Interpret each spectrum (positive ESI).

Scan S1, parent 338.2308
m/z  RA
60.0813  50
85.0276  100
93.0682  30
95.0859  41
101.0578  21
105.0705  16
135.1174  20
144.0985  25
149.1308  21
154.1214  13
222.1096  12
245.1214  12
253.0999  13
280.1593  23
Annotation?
Formula: undetermined. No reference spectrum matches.

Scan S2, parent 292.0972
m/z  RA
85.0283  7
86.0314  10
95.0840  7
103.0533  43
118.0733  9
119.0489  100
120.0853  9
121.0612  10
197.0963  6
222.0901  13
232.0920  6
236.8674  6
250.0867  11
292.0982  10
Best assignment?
Precursor loses C2H2O to 250.0867. Fragments with one fitting formula: 85.0283 C4H5O2+. Formula: undetermined. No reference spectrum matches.

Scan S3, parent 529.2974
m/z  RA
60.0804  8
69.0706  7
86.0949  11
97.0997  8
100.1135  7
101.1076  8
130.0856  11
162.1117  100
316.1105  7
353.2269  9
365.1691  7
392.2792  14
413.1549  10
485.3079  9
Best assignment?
Fragments with one fitting formula: 162.1117 C7H16NO3+, 101.1076 C5H13N2+, 60.0804 C3H10N+. Formula: undetermined. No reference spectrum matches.

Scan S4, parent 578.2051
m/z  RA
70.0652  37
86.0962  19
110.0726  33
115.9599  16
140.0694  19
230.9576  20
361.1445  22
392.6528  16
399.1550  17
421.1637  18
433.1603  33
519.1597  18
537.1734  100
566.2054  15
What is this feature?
Fragments with one fitting formula: 86.0962 C5H12N+, 70.0652 C4H8N+. Commonly read as 86.0962 (leucine or isoleucine immonium), 70.0652 (proline immonium), though other structures fit. Formula: undetermined. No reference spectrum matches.

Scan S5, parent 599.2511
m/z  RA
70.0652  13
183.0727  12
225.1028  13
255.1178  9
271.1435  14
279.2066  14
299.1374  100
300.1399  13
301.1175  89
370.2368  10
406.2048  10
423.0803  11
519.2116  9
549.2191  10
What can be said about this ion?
Ion formula probably C33H35N4O7+. The call may need more than this one scan.

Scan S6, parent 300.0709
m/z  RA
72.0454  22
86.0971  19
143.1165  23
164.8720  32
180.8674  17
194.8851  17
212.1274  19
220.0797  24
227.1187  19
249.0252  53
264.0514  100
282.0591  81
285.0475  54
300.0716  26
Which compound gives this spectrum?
Precursor loses H2O to 282.0591. Formula: undetermined. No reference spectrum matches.

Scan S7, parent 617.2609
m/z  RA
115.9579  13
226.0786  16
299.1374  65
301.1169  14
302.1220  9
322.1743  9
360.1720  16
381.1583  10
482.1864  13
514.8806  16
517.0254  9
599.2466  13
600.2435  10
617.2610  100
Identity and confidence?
Ion formula C33H37N4O8+; adduct and structure open.

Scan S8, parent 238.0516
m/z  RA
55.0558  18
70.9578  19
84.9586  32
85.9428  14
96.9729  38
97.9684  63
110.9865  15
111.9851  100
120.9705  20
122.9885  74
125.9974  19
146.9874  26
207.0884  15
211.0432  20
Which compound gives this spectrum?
Precursor loses C3H9NO2 to 146.9874. Formula: undetermined. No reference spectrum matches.

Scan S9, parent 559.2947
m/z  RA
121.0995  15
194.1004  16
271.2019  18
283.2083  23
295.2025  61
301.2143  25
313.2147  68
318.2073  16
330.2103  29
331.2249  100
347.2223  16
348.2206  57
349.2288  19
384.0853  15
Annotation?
Formula: undetermined. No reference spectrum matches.

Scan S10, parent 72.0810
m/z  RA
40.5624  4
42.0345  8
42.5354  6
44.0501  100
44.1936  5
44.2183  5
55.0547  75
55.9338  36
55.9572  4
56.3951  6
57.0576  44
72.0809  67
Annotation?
Ion formula probably C4H10N+. Estimated probability 0.59.
Peaks: 42.0345 C2H4N+ loss of C2H6 | 44.0501 C2H6N+ loss of C2H4 | 55.0547 C4H7+ loss of NH3 | 72.0809 C4H10N+ precursor

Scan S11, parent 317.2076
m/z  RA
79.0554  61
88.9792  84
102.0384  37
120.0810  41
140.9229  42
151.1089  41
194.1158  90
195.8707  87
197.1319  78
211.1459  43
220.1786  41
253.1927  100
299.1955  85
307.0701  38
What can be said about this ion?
Formula: undetermined. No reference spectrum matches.

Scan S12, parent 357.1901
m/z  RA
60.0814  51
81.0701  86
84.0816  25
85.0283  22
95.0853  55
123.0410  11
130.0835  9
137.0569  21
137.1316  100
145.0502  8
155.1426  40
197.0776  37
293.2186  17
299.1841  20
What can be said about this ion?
Fragments with one fitting formula: 155.1426 C10H19O+, 95.0853 C7H11+, 85.0283 C4H5O2+, 81.0701 C6H9+. Commonly read as 85.0283 (the acylcarnitine marker), though other structures fit. Formula: undetermined. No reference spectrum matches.

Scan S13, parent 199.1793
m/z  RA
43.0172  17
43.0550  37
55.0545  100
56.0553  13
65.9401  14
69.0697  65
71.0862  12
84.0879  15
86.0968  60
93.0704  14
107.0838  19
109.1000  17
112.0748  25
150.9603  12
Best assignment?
Fragments with one fitting formula: 86.0968 C5H12N+, 69.0697 C5H9+, 55.0545 C4H7+. Commonly read as 86.0968 (leucine or isoleucine immonium), though other structures fit. Formula: undetermined. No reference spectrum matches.

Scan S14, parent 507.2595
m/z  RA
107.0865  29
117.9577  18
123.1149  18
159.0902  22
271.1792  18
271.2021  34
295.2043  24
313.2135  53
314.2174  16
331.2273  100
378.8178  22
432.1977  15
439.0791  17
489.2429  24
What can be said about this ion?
Precursor loses C6H8O6 to 331.2273. Formula: undetermined. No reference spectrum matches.

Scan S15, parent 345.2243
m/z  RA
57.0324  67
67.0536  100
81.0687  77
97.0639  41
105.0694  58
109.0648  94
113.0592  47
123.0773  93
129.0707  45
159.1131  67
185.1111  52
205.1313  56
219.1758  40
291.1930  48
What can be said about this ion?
Precursor loses 3 H2O to 291.1930. Fragments with one fitting formula: 113.0592 C6H9O2+, 109.0648 C7H9O+, 105.0694 C8H9+. Formula: undetermined. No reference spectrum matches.

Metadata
Source: Homo sapiens
Acquired on: 6545 Q-TOF LC/MS
Title: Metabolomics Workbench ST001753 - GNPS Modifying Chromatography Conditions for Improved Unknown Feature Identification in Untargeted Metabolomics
Keywords: GNPS
Repository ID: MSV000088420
